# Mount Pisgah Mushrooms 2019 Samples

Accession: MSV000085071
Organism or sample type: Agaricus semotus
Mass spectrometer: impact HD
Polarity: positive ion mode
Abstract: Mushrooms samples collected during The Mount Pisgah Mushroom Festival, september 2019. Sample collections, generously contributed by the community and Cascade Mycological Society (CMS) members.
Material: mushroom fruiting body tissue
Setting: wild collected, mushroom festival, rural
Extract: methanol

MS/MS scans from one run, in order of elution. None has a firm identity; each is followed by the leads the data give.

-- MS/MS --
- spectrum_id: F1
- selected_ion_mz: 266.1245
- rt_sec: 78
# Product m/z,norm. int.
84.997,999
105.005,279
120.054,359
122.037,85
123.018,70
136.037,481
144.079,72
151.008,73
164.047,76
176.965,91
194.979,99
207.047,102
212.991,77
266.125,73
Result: Small ions: 123.018 C5H3N2O2+.

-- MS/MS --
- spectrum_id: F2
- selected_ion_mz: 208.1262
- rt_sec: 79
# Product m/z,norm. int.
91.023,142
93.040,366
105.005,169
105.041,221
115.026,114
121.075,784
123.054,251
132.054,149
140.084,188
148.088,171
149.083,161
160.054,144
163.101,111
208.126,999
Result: Unassigned.

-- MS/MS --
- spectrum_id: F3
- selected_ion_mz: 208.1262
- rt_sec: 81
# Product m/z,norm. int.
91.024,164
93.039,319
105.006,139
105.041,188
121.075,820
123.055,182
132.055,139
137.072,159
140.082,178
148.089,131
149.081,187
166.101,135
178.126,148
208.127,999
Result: No annotation.

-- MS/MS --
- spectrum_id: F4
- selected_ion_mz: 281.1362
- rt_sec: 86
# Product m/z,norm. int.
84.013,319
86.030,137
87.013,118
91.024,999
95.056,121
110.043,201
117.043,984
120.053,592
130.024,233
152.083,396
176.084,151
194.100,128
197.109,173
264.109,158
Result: Precursor loses NH3 to 264.109.

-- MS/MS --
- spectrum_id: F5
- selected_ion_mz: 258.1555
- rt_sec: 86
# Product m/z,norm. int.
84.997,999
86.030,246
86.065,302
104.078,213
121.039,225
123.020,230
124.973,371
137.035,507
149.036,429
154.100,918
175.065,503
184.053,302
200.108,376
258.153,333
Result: Unassigned.

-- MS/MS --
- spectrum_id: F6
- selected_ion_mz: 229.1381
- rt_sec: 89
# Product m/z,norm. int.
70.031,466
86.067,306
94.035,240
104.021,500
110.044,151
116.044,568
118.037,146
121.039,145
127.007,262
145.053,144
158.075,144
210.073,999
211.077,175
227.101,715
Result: Unknown.

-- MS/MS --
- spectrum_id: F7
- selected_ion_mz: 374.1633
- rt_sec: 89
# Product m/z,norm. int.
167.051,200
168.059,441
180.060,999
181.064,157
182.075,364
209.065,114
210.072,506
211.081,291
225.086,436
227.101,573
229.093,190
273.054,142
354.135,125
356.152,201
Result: Precursor loses H2O to 356.152.

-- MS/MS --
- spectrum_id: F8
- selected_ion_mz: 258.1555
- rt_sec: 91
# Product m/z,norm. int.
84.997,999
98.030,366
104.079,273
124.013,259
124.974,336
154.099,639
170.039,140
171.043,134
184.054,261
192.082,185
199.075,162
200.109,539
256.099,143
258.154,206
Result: Unknown.

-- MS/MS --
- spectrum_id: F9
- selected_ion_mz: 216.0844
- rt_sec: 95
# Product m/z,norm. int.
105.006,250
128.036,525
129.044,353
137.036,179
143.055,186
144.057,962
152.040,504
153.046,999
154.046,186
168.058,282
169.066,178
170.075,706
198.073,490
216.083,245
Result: Precursor loses H2O to 198.073.

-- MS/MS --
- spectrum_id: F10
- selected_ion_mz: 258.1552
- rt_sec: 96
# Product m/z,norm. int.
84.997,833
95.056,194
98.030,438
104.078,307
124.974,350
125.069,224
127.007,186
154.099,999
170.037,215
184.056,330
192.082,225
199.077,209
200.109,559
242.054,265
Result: No confident match or formula.

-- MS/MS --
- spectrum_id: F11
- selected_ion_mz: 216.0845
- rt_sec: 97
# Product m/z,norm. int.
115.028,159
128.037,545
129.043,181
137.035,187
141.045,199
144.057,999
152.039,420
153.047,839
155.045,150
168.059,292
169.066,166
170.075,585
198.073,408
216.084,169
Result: Precursor loses H2O to 198.073. Small ions: 155.045 C6H7N2O3+.

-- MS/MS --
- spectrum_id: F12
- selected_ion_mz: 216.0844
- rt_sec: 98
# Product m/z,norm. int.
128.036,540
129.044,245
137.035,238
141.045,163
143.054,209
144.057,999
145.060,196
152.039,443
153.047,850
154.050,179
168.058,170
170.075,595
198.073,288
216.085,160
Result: Precursor loses H2O to 198.073.

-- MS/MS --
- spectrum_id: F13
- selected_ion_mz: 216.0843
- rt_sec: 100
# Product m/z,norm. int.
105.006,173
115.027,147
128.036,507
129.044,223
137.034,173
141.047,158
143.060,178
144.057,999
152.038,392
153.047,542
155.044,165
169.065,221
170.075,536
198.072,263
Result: No confident match or formula.

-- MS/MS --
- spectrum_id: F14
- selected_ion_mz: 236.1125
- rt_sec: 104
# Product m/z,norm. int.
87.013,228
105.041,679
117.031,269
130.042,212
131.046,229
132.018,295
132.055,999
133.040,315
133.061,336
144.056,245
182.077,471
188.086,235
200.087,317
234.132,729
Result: Small ions: 132.055 C7H6N3+.

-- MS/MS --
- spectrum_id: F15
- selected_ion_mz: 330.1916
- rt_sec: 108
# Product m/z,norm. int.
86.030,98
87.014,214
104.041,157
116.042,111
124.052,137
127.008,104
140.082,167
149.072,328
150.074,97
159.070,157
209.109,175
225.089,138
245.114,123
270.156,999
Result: Unassigned.

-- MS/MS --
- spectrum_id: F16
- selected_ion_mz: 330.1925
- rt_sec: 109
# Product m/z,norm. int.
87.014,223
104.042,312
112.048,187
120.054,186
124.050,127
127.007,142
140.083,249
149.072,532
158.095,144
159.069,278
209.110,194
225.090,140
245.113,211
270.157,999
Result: Small ions: 124.050 C5H6N3O+.

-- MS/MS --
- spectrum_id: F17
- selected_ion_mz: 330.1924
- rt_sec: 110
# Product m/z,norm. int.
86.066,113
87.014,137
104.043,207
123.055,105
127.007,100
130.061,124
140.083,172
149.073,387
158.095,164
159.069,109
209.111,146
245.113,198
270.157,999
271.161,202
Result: Small ions: 123.055 C6H7N2O+.

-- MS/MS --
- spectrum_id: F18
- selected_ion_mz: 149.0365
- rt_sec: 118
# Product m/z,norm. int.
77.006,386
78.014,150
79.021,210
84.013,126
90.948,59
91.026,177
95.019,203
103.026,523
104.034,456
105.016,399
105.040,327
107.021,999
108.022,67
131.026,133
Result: Precursor loses H2O to 131.026.

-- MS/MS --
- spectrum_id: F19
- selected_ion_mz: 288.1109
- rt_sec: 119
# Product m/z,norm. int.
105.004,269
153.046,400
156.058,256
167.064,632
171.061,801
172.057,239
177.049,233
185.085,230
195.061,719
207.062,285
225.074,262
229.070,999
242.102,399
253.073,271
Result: Precursor loses H2O + NH3 to 253.073.

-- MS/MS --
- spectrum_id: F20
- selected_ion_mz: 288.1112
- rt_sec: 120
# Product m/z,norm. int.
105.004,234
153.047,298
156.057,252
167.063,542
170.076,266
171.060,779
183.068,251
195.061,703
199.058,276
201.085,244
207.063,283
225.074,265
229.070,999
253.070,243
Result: Not annotated.

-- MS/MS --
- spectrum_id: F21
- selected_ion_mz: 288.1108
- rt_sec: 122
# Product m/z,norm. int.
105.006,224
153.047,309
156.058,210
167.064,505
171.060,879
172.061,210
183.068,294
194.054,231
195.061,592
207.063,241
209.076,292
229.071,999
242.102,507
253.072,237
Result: Precursor loses H2O + NH3 to 253.072.

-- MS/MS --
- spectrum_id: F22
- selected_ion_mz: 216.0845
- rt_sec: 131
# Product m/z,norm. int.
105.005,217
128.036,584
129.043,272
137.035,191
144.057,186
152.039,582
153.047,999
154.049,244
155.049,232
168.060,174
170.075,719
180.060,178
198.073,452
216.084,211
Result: Precursor loses H2O to 198.073.

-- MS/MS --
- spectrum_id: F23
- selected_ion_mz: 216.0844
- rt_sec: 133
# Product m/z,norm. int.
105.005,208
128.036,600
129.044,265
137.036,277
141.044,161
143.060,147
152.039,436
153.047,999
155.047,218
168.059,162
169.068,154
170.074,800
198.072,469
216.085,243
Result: Precursor loses H2O to 198.072.

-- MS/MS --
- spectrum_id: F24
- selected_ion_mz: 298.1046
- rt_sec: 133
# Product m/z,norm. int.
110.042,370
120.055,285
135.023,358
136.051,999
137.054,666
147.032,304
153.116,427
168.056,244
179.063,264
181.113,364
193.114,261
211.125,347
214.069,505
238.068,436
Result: Precursor loses C6H10O5 to 136.051. Small ions: 120.055 C6H6N3+.

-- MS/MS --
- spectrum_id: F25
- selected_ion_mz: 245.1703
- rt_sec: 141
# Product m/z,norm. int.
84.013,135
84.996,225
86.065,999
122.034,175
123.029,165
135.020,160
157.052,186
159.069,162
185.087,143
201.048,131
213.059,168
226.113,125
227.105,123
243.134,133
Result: No annotation.

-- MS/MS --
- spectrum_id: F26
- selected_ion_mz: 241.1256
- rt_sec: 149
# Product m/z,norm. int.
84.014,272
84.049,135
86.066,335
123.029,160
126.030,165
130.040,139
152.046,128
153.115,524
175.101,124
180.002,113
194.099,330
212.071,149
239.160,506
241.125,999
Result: No annotation.

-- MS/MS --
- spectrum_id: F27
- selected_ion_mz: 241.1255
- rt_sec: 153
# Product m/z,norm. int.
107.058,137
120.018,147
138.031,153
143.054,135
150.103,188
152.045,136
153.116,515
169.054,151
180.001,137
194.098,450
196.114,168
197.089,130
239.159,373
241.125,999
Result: No confident match or formula.

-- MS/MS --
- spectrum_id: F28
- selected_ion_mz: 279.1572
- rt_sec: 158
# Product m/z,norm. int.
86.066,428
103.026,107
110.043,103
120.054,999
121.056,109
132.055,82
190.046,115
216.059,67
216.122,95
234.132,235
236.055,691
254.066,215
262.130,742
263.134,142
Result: Precursor loses NH3 to 262.130. Small ions: 132.055 C7H6N3+.

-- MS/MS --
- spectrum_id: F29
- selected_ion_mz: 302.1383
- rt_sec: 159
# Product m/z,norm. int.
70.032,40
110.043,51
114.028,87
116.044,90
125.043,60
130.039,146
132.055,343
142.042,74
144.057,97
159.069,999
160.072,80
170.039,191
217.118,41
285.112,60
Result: Small ions: 132.055 C7H6N3+, 130.039 C7H4N3+.
